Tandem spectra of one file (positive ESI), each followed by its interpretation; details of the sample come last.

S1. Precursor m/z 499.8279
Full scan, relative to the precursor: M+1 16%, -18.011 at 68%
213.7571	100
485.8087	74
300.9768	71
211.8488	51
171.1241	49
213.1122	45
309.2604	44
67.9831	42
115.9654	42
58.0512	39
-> Likely inorganic or metal-containing ion. Confidence 0.65. RT 62 s. Collision energy 40.

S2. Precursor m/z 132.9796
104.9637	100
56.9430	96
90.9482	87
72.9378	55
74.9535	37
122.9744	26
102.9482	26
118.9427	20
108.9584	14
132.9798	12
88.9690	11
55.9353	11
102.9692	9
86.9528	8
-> Likely inorganic or metal-containing ion. Confidence 0.80. The spectrum may be mixed. RT 43 s. Collision energy 40.

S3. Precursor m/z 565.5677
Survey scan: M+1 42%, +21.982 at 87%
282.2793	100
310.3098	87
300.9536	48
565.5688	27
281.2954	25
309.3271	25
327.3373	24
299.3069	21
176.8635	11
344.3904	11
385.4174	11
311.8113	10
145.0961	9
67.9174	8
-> Tentatively N-[2-(hexadecanoylamino)ethyl]octadecanamide, CCCCCCCCCCCCCCCCCC(=O)NCCNC(=O)CCCCCCCCCCCCCCC or a related isomer (C36H72N2O2, [M+H]+). Confidence 0.51. RT 54 s. Collision energy 40.
Chance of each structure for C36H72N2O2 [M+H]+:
- N-[2-(hexadecanoylamino)ethyl]octadecanamide, CCCCCCCCCCCCCCCCCC(=O)NCCNC(=O)CCCCCCCCCCCCCCC: 0.41
- not listed: 0.59
Peaks:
- 565.5688: C36H73N2O2+ precursor
- 385.4174: C24H53N2O+
- 327.3373: C20H43N2O+
- 309.3271: C20H41N2+
- 299.3069: C18H39N2O+
- 282.2793: C18H36NO+
- 281.2954: C18H37N2+

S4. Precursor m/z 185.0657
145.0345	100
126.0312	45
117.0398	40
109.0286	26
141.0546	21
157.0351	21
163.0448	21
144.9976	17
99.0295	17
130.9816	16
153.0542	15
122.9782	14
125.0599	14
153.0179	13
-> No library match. No formula scored well. The spectrum may be mixed. RT 72 s. Collision energy 40.

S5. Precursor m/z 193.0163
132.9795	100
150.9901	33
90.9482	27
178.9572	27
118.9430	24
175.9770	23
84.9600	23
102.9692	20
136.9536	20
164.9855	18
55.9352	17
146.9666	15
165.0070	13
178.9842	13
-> Likely inorganic or metal-containing ion. Confidence 0.80. The spectrum may be mixed. RT 57 s. Collision energy 40.

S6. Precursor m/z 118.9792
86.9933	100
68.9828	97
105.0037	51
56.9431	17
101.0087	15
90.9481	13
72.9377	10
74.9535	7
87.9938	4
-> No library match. No formula scored well. The spectrum may be mixed. RT 66 s. Collision energy 40.

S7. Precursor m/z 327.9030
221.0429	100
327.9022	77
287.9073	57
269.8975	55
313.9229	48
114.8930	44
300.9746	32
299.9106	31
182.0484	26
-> Likely inorganic or metal-containing ion. Confidence 0.65. The spectrum may be mixed. RT 72 s. Collision energy 40.

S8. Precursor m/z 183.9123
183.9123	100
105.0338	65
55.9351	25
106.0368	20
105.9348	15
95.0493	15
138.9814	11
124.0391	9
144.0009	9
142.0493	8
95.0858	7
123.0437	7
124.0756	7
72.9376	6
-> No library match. No formula scored well. The spectrum may be mixed. RT 46 s. Collision energy 40.

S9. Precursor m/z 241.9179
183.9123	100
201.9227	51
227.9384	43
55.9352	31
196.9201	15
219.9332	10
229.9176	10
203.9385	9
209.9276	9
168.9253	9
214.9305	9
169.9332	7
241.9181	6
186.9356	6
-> Likely inorganic or metal-containing ion. Confidence 0.80. The spectrum may be mixed. RT 44 s. Collision energy 40.

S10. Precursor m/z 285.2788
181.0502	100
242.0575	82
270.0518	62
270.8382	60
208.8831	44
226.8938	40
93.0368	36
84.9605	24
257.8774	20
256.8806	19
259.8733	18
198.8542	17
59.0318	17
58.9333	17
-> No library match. No formula scored well. The spectrum may be mixed. RT 65 s. Collision energy 40.

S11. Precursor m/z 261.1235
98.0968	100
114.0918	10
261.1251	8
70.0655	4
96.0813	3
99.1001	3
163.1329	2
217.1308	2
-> Best ion formula, uncertain: C14H17N2O3+. Confidence 0.84. The spectrum may be mixed. RT 20 s. Collision energy 40.
Peaks:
- 261.1251: C14H17N2O3+ precursor
- 114.0918: C6H12NO+
- 98.0968: C6H12N+

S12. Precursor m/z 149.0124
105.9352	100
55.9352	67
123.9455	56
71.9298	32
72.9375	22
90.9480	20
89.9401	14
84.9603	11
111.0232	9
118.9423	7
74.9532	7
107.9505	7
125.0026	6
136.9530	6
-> Likely inorganic or metal-containing ion. Confidence 0.80. The spectrum may be mixed. RT 46 s. Collision energy 40.

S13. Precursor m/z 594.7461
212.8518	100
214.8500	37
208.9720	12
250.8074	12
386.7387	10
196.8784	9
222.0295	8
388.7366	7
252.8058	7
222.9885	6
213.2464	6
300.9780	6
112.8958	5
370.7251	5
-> Likely inorganic or metal-containing ion. Confidence 0.65. RT 76 s. Collision energy 40.

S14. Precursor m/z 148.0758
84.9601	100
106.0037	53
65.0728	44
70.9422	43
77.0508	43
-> Best ion formula, uncertain: C9H10NO+. Much of the strong signal is not assigned to this ion. The spectrum may be mixed. RT 65 s. Collision energy 40.

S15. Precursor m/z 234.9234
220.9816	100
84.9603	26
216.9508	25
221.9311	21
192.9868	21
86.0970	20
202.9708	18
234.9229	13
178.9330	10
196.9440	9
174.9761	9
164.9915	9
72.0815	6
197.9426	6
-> Likely inorganic or metal-containing ion. Confidence 0.65. The spectrum may be mixed. RT 66 s. Collision energy 40.

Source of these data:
Organism: Triticum aestivum
Instrument: Thermo Q Exactive HF-X Orbitrap
Strain: Zhoumai 22
Extract: 80% methanol
Method: positive polarity, C18
Material: grain
Sample metadata: chromatography: Reversed phase; Thermo Hypersil GOLD C18 (100 x 2.1mm, 1.9um); sample source: wheat grains
Study: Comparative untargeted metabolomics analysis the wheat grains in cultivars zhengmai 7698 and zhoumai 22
